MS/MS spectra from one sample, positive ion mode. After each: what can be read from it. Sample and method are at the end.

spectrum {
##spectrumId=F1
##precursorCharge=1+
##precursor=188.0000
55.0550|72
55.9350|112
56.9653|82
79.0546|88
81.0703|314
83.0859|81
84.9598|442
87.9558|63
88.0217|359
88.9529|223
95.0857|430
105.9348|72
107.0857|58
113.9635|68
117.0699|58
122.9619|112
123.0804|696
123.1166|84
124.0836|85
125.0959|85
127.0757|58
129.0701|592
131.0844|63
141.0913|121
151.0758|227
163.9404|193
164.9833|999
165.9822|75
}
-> Unknown. Observed at 150 s.

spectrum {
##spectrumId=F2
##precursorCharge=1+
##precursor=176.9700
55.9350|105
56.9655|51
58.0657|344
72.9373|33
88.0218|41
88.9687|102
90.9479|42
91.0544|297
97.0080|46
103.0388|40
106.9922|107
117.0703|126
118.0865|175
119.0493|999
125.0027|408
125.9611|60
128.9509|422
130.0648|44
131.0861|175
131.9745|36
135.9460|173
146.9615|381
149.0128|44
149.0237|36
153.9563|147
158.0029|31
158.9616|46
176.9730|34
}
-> Not annotated. Observed at 149 s.

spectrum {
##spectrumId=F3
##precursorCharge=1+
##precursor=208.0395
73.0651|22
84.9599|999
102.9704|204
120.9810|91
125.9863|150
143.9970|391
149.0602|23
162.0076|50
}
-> Reads as calcium adduct ion (CaC7H10N3O2+). Estimated probability 0.80. Observed at 138 s.

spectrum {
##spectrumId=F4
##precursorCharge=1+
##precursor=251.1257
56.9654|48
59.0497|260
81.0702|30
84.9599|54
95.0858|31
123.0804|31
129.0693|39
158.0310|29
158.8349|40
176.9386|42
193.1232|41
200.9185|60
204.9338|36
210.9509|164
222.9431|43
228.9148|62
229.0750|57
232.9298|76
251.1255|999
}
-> Tentative composition C12H20NaO4+. This scan alone may not settle the call. Observed at 132 s.

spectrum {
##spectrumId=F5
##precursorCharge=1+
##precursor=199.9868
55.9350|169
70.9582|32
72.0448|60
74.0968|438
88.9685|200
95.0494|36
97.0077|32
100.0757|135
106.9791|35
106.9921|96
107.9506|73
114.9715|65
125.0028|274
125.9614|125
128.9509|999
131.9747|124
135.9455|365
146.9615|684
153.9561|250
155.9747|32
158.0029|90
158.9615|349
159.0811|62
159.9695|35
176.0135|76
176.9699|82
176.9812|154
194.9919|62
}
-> Likely inorganic or metal-containing ion. Estimated probability 0.80. Observed at 133 s.

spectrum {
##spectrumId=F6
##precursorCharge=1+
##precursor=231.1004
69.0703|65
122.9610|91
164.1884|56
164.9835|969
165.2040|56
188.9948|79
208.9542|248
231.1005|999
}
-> Likely inorganic or metal-containing ion. Estimated probability 0.80. Observed at 147 s.

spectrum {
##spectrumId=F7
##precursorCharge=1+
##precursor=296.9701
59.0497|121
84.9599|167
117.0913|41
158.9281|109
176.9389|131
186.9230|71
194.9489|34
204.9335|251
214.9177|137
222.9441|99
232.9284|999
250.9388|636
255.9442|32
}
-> Likely inorganic or metal-containing ion. Estimated probability 0.80. Observed at 139 s.

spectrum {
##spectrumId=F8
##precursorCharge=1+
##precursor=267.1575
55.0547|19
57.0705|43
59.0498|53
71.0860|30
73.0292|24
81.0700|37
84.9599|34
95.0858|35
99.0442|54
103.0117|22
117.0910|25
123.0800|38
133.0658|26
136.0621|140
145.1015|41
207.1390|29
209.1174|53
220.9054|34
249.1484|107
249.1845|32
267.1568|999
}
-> Neutral losses: H2O to 249.1484. Small ions: 136.0621 C5H6N5+, 99.0442 C5H7O2+, 59.0498 C3H7O+. Observed at 144 s.

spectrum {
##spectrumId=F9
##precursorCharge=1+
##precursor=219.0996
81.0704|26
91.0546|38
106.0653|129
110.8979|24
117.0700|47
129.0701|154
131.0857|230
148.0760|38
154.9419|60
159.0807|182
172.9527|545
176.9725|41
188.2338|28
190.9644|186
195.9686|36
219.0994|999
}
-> Ion formula C11H16NaO3+; adduct and structure open. Another ion of the same compound would help confirm this. Observed at 144 s.

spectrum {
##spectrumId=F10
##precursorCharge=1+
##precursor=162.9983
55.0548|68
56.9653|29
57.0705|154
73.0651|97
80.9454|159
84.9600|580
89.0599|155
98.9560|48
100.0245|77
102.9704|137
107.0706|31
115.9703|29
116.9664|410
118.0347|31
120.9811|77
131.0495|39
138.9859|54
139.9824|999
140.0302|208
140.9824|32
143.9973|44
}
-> Likely inorganic or metal-containing ion. Estimated probability 0.80. Observed at 141 s.

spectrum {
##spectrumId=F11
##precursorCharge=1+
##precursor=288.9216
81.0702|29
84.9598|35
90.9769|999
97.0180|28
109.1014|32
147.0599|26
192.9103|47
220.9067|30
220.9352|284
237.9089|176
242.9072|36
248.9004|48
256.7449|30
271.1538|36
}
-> Likely inorganic or metal-containing ion. Estimated probability 0.80. Observed at 142 s.

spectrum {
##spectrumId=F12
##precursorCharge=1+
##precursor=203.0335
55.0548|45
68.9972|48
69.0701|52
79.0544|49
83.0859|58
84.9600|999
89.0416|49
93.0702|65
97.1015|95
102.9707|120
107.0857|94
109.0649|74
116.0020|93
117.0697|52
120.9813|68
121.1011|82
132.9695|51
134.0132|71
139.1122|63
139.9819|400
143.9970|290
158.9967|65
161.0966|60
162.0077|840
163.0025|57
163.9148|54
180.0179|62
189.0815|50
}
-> Reads as calcium adduct ion (CaC5H11N2O4+). Estimated probability 0.66. Observed at 134 s.

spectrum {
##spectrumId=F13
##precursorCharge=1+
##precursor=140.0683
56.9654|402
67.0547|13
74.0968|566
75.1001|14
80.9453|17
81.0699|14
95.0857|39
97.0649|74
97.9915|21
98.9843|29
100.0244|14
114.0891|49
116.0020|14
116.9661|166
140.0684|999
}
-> No annotation. Observed at 130 s.

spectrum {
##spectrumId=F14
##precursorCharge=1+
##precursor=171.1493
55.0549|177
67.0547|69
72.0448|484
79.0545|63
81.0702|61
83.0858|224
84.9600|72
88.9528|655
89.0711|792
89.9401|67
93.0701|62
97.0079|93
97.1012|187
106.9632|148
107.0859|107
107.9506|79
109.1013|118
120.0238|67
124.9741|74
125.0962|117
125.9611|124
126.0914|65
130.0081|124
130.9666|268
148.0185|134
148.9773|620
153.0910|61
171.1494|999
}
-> Likely formula C9H18N2O ([M+H]+, ion C9H19N2O+). Estimated probability 0.76. Observed at 130 s.
Candidates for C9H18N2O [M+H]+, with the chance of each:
  3-Cyclohexyl-1,1-dimethylurea, CN(C)C(=O)NC1CCCCC1 0.14
  none of these 0.86

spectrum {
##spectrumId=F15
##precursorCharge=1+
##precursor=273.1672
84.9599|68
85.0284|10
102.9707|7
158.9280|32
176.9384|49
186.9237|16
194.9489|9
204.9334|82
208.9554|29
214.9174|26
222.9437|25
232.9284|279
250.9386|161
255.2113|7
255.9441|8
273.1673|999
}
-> Ion formula C12H26NaO5+; adduct and structure open. Another ion of the same compound would help confirm this. Observed at 140 s.

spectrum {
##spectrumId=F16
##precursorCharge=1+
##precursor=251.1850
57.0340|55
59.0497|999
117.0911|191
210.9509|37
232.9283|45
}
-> [M+H]+ of C12H26O5; best candidate, uncertain: Tetrapropylene glycol, CC(O)COC(C)COC(C)COC(C)CO. Estimated probability 0.64. Observed at 140 s.
Candidates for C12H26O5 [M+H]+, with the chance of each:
  Tetrapropylene glycol, CC(O)COC(C)COC(C)COC(C)CO 0.64
  CC(O)COC(C)COCC(C)OCC(C)O 0.05
  none of these 0.31

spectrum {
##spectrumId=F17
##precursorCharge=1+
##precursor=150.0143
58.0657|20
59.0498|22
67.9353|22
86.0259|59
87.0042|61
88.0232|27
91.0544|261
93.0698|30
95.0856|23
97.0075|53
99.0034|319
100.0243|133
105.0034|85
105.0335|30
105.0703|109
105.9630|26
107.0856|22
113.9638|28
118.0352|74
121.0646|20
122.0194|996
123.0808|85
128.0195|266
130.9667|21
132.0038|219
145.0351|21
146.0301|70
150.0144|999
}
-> Neutral losses: H2O to 132.0038, CO to 122.0194. Observed at 134 s.

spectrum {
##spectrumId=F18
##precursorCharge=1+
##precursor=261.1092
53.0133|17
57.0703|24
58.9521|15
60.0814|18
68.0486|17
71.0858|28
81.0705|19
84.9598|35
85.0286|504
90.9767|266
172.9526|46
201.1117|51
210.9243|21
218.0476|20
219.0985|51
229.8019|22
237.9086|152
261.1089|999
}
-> Neutral losses: C2H2O to 219.0985. Tentative composition C13H18NaO4+. The call may need more than this one scan. Estimated probability 0.63. Observed at 132 s.

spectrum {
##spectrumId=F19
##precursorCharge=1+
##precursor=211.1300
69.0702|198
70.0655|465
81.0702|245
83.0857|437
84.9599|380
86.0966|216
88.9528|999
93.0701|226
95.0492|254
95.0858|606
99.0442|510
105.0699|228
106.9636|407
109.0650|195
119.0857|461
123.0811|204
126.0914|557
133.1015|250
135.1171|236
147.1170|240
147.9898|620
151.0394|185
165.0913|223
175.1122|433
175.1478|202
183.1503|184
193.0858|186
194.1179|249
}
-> Small ions: 83.0857 C6H11+, 69.0702 C5H9+. Observed at 132 s.

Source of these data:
Sample origin: Homo sapiens
Acquired on: Q Exactive
Run type: standard
Material: standard mix of compounds
Method: C18 positive ESI, Q Exactive
Data set: Amerindians UrbanizationGradient
Tags: feces, urine, skin, urban
